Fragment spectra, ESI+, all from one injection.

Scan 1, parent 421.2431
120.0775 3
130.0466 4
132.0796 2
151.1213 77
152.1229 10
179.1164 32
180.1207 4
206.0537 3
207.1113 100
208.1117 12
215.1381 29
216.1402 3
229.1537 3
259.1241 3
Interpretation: Likely formula C21H32N4O5 ([M+H]+, ion C21H33N4O5+). Class: Carboxylic acids and derivatives. Elutes at 6.4 min.
Peak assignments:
215.1381 C10H19N2O3+
207.1113 C11H15N2O2+
179.1164 C10H15N2O+
151.1213 C9H15N2+

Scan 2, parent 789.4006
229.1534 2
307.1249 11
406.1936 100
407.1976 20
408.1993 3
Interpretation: Tentative composition C36H58N6NaO12+. Elutes at 6.4 min.

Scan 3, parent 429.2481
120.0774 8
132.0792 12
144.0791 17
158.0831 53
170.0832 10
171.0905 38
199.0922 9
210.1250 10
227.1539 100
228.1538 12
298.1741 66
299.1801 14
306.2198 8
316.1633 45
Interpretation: Likely formula C23H32N4O4 ([M+H]+, ion C23H33N4O4+). Elutes at 6.5 min.
Peak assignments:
316.1633 C17H22N3O3+
306.2198 C22H28N+
298.1741 C14H24N3O4+
210.1250 C15H16N+
171.0905 C11H11N2+
170.0832 C11H10N2+•
158.0831 C10H10N2+•
144.0791 C10H10N+
132.0792 C9H10N+

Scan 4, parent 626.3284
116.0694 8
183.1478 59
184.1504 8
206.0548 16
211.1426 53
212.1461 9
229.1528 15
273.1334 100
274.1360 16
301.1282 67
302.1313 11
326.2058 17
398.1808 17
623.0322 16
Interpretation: Likely formula C31H43N7O7 ([M+H]+, ion C31H44N7O7+). Elutes at 6.5 min.
Peak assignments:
229.1528 C11H21N2O3+
211.1426 C11H19N2O2+
206.0548 C9H8N3O3+
183.1478 C10H19N2O+
116.0694 C5H10NO2+

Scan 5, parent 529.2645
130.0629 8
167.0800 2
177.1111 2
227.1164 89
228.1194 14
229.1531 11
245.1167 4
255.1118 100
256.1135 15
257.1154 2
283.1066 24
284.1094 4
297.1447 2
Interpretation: Tentative composition C27H37N4O7+. This ion alone may not settle the call. Elutes at 6.5 min.
Peak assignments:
283.1066 C16H15N2O3+
255.1118 C15H15N2O2+
229.1531 C11H21N2O3+
227.1164 C14H15N2O+
130.0629 C9H8N+

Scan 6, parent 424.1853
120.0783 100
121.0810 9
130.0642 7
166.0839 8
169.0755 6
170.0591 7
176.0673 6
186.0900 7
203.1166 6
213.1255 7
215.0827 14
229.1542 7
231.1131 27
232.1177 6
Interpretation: Tentative composition C23H26N3O5+. Elutes at 6.5 min.

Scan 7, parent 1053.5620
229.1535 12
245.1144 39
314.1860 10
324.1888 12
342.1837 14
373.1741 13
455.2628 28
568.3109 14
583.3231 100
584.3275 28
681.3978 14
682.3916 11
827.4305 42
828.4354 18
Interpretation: Tentatively Taurocholic acid, CC(CCC(=O)NCCS(=O)(=O)O)C1CCC2C3C(O)CC4CC(O)CCC4(C)C3CC(O)C12C or a related isomer (C26H45NO7S, [2M+Na]+). This ion alone may not settle the call. Elutes at 6.6 min.

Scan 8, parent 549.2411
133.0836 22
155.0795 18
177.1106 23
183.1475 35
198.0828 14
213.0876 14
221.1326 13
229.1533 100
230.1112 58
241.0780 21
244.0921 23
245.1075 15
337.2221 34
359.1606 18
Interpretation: Formula: undetermined. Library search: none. Elutes at 6.7 min.

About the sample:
Organism or sample type: Staphylococcus aureus
Instrument: maXis
Preparation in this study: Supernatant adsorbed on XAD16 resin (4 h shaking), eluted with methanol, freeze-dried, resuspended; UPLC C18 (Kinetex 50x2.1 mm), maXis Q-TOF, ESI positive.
Sample metadata: strain: JE2; medium: BHI liquid medium; setting: anaerobic culture; treatment: monoculture; material: culture supernatant XAD16 extract; method: C18 reversed phase, ESI positive, maXis Q-TOF
Study: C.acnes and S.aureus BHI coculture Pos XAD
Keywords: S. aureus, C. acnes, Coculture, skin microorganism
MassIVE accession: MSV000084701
